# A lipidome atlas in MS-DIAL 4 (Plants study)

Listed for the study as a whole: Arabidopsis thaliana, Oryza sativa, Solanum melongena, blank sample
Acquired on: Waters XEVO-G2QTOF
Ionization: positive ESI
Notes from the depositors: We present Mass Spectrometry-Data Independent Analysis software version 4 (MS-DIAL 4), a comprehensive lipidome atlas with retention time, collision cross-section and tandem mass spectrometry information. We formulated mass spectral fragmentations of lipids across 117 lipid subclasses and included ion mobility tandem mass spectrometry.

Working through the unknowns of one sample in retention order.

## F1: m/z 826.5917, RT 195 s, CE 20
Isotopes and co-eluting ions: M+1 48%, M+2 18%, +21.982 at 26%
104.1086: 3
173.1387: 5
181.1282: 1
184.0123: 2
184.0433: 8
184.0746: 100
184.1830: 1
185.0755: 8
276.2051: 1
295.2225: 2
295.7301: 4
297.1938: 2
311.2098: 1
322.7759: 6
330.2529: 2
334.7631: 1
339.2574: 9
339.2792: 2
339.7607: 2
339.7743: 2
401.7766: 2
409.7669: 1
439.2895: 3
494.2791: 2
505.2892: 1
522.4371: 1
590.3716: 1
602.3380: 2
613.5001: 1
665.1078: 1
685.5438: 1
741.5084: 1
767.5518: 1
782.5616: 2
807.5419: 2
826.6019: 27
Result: Ion C46H85NO9P+, likely [M+H]+ of C46H84NO9P; structure open. Likely class: Glycerophospholipids. Confidence 0.81.

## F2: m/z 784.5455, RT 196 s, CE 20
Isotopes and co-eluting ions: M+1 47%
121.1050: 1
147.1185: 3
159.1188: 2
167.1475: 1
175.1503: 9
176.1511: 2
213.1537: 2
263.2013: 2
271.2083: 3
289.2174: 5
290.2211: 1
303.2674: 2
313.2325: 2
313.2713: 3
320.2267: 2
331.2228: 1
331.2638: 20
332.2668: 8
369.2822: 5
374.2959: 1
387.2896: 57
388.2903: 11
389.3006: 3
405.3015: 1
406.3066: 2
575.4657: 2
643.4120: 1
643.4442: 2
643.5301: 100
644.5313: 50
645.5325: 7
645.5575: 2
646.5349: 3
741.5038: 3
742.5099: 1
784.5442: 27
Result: Tentative composition C43H79NO9P+. Confidence 0.82.
Peak assignments: 289.2174 C19H29O2+; 331.2638 C22H35O2+; 387.2896 C25H39O3+; 643.5301 C41H71O5+; 784.5442 C43H79NO9P+ precursor

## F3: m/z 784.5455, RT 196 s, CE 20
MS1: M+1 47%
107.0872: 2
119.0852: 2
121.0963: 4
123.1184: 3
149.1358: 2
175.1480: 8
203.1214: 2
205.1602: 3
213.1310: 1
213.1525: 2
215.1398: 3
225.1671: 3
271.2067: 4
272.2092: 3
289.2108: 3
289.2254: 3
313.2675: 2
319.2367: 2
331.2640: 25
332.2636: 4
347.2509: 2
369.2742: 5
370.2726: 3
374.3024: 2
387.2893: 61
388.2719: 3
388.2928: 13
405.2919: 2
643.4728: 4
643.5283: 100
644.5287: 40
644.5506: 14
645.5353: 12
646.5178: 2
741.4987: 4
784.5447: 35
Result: Ion C43H79NO9P+, likely [M+H]+ of C43H78NO9P; structure open. Confidence 0.81.
Peak assignments: 175.1480 C13H19+; 331.2640 C22H35O2+; 369.2742 C18H42O5P+; 387.2893 C25H39O3+; 643.5283 C41H71O5+; 784.5447 C43H79NO9P+ precursor

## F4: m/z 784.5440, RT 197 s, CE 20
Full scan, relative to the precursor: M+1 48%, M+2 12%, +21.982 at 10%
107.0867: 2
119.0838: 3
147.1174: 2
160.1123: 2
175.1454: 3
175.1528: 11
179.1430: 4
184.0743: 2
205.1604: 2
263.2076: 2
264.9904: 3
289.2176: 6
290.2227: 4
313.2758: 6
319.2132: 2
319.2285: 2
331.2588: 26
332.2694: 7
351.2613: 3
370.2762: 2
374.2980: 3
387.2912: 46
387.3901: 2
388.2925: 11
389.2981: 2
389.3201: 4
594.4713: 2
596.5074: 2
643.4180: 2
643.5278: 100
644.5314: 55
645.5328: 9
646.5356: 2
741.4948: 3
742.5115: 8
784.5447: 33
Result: Ion C43H79NO9P+, likely [M+H]+ of C43H78NO9P; structure open. Confidence 0.80.
Peak assignments: 179.1430 C12H19O+; 289.2176 C19H29O2+; 643.5278 C41H71O5+; 784.5447 C43H79NO9P+ precursor

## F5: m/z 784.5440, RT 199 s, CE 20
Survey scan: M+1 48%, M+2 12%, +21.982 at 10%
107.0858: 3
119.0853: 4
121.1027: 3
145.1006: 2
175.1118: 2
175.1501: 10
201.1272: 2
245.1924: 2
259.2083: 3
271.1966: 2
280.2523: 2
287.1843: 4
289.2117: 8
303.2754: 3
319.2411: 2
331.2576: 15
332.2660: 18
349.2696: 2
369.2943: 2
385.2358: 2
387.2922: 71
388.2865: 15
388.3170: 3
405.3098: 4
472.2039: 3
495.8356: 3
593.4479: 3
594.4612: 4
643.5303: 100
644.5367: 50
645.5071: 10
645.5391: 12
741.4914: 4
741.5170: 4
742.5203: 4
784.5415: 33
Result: Ion C43H79NO9P+, likely [M+H]+ of C43H78NO9P; structure open. Confidence 0.79.
Peak assignments: 388.2865 C24H38NO3+; 405.3098 C22H46O4P+; 643.5303 C41H71O5+; 644.5367 C37H75NO5P+; 645.5071 C40H69O6+; 784.5415 C43H79NO9P+ precursor

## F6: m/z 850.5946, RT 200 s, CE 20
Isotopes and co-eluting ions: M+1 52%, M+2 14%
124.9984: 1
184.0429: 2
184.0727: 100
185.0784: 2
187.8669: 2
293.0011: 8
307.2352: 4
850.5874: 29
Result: Likely the lipid PC 40:6;O (C48H84NO9P, [M+H]+). Confidence 0.83.
Peak assignments: 184.0727 C5H15NO4P+; 850.5874 C48H85NO9P+ precursor

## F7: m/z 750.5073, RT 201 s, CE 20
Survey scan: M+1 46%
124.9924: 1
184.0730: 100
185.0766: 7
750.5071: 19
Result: Ion C42H73NO8P+, likely [M+H]+ of C42H72NO8P; structure open. Likely class: Glycerophospholipids. Confidence 0.86.
Peak assignments: 184.0730 C5H15NO4P+; 750.5071 C42H73NO8P+ precursor

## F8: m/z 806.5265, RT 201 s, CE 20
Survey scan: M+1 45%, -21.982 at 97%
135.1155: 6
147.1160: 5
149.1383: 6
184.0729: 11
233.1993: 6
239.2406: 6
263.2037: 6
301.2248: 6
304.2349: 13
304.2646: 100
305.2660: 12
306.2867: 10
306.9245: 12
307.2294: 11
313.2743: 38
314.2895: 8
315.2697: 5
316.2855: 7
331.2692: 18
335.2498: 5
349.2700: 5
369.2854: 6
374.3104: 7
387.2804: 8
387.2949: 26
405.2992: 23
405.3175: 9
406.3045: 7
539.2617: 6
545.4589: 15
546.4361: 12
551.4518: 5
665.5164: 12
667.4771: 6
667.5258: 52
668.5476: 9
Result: Likely the lipid PE 38:4;O (C43H78NO9P, [M+Na]+). This ion alone may not settle the call. Confidence 0.75.
Peak assignments: 147.1160 C11H15+; 304.2646 C20H34NO+; 313.2743 C19H37O3+; 315.2697 C22H35O+; 316.2855 C18H38NO3+; 349.2700 C20H38NaO3+; 545.4589 C35H61O4+
